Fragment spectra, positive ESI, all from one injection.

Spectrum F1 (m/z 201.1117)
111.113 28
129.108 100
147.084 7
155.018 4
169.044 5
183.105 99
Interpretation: Ion formula probably C10H17O4+. This scan alone may not settle the call. Much of the strong signal is not assigned to this ion. It comes off at 7.7 min.

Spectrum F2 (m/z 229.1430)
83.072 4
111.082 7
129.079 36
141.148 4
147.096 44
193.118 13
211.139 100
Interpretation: Ion formula probably C12H21O4+. This scan alone may not settle the call. Much of the strong signal is not assigned to this ion. It comes off at 7.7 min.

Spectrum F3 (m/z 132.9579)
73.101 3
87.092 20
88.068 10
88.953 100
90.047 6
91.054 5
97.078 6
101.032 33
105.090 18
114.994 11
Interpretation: Likely inorganic or metal-containing ion. This scan alone may not settle the call. It comes off at 7.7 min.

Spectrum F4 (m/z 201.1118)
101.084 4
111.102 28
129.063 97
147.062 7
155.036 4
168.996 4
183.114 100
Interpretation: Ion formula probably C10H17O4+. This scan alone may not settle the call. Much of the strong signal is not assigned to this ion. It comes off at 7.7 min.

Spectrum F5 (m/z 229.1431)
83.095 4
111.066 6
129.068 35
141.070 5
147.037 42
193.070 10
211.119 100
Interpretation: Ion formula probably C12H21O4+. This scan alone may not settle the call. Much of the strong signal is not assigned to this ion. It comes off at 7.7 min.

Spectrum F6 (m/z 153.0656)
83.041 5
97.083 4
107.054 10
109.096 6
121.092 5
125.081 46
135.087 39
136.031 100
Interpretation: Ion formula probably C7H9N2O2+. This scan alone may not settle the call. Much of the strong signal is not assigned to this ion. It comes off at 7.7 min.

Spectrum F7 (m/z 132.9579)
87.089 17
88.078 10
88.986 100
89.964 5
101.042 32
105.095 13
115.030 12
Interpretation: Likely inorganic or metal-containing ion. This scan alone may not settle the call. It comes off at 7.7 min.

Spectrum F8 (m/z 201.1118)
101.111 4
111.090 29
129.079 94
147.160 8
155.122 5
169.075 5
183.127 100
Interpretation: Ion formula probably C10H17O4+. This scan alone may not settle the call. Much of the strong signal is not assigned to this ion. It comes off at 7.7 min.

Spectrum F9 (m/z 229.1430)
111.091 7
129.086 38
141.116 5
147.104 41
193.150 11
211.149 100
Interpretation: Ion formula probably C12H21O4+. This scan alone may not settle the call. Much of the strong signal is not assigned to this ion. It comes off at 7.7 min.

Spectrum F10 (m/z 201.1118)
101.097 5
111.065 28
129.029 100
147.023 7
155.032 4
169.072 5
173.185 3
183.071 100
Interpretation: Ion formula probably C10H17O4+. This scan alone may not settle the call. Much of the strong signal is not assigned to this ion. It comes off at 7.7 min.

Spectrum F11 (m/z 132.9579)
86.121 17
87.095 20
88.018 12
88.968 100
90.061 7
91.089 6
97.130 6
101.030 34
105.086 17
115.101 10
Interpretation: Likely inorganic or metal-containing ion. This scan alone may not settle the call. It comes off at 7.7 min.

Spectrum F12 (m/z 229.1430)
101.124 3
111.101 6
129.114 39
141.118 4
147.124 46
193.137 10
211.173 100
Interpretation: The ion is C12H21O4+. This scan alone may not settle the call. Much of the strong signal is not assigned to this ion. It comes off at 7.7 min.

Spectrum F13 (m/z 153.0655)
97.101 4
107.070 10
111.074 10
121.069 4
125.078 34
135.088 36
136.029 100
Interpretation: Ion formula probably C7H9N2O2+. This scan alone may not settle the call. Much of the strong signal is not assigned to this ion. It comes off at 7.7 min.

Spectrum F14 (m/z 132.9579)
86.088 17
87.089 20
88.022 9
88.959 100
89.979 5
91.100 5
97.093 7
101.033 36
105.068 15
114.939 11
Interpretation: Likely inorganic or metal-containing ion. This scan alone may not settle the call. It comes off at 7.8 min.

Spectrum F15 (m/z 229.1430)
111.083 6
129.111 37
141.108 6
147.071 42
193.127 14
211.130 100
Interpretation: Ion formula probably C12H21O4+. This scan alone may not settle the call. It comes off at 7.8 min.

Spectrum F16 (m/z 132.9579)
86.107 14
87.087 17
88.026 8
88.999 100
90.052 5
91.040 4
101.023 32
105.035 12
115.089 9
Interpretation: Likely inorganic or metal-containing ion. This scan alone may not settle the call. It comes off at 7.8 min.

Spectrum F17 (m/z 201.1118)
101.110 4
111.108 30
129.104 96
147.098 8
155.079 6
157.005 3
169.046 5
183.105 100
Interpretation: Ion formula probably C10H17O4+. This spectrum alone may not be enough to confirm it. Much of the strong signal is not assigned to this ion. It comes off at 7.8 min.

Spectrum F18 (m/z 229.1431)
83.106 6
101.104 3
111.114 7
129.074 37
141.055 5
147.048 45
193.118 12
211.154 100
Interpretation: The ion is C12H21O4+. This scan alone may not settle the call. Much of the strong signal is not assigned to this ion. It comes off at 7.8 min.

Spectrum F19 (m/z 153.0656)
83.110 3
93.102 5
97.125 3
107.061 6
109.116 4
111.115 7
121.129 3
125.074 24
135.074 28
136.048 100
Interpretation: Ion formula probably C7H9N2O2+. This scan alone may not settle the call. Much of the strong signal is not assigned to this ion. It comes off at 7.8 min.

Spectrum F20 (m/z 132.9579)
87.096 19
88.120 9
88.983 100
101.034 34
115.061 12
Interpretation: Likely inorganic or metal-containing ion. This scan alone may not settle the call. It comes off at 7.8 min.

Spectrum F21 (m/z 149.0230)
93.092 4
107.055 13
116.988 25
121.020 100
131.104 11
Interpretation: Ion formula probably C8H5O3+. This scan alone may not settle the call. Much of the strong signal is not assigned to this ion. It comes off at 7.8 min.

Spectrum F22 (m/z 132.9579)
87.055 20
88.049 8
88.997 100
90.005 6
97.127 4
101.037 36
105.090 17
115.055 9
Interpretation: Likely inorganic or metal-containing ion. This scan alone may not settle the call. It comes off at 7.8 min.

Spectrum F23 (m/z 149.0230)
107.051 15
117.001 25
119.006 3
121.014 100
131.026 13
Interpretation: Ion formula probably C8H5O3+. This scan alone may not settle the call. Much of the strong signal is not assigned to this ion. It comes off at 7.8 min.

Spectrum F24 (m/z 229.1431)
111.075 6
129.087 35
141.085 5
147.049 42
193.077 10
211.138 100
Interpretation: Ion formula probably C12H21O4+. This scan alone may not settle the call. Much of the strong signal is not assigned to this ion. It comes off at 7.8 min.

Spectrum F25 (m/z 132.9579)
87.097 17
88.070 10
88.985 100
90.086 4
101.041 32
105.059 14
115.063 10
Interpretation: Likely inorganic or metal-containing ion. This scan alone may not settle the call. It comes off at 7.8 min.

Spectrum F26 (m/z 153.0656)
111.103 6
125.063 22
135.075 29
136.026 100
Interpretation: Ion formula probably C7H9N2O2+. This scan alone may not settle the call. It comes off at 7.8 min.

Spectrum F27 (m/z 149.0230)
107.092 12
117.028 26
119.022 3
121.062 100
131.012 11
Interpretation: Ion formula probably C8H5O3+. This scan alone may not settle the call. Much of the strong signal is not assigned to this ion. It comes off at 7.8 min.

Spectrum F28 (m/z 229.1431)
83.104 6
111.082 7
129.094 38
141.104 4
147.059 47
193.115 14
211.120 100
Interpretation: The ion is C12H21O4+. This scan alone may not settle the call. Much of the strong signal is not assigned to this ion. It comes off at 7.8 min.

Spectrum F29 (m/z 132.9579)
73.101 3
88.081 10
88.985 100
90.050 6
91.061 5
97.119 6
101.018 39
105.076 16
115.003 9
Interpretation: Likely inorganic or metal-containing ion. This scan alone may not settle the call. It comes off at 7.8 min.

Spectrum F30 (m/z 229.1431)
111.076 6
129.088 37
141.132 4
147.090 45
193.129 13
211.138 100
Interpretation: Ion formula probably C12H21O4+. Much of the strong signal is not assigned to this ion. It comes off at 7.9 min.

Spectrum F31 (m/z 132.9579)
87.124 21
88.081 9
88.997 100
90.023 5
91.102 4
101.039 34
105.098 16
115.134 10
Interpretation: Likely inorganic or metal-containing ion. This scan alone may not settle the call. It comes off at 7.9 min.

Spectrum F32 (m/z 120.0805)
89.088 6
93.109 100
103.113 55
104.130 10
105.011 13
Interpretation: The ion is C8H10N+. This scan alone may not settle the call. Much of the strong signal is not assigned to this ion. It comes off at 7.9 min.

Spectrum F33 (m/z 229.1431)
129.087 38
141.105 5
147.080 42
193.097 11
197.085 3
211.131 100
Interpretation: Ion formula probably C12H21O4+. This scan alone may not settle the call. It comes off at 7.9 min.

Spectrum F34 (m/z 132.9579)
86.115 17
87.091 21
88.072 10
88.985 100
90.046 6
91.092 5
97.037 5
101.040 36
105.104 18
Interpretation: Likely inorganic or metal-containing ion. This scan alone may not settle the call. It comes off at 7.9 min.

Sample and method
Source: Homo sapiens
Instrument: LTQ Orbitrap Velos (Thermo Scientific)
Material: maternal plasma
Project: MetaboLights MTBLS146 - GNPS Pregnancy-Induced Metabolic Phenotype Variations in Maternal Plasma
